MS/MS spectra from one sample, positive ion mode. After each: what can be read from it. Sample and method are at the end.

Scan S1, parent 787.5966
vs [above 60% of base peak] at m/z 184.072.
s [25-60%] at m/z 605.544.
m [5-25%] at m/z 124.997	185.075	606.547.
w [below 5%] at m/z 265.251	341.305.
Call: The ion is C44H85NO8P+. What was isolated is the M+1 isotope of that ion. tR 702 s.

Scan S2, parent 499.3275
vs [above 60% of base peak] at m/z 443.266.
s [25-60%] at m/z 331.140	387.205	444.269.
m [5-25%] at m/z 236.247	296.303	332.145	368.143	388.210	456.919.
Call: Mass differences fit C4H8 to 443.266. Formula: undetermined. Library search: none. tR 703 s.

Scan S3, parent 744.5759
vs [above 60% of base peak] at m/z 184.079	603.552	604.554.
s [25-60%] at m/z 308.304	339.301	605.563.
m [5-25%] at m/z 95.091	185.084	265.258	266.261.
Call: Formula: undetermined. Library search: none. tR 757 s.

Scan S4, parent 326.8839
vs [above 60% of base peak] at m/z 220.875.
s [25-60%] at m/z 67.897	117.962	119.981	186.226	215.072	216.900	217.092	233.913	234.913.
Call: Reads as inorganic or metal-containing ion. tR 907 s.

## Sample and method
Sample origin: Homo sapiens
MS platform: maXis
Material: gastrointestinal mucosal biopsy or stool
Method: organic extract, maXis
Dataset: Human dataset
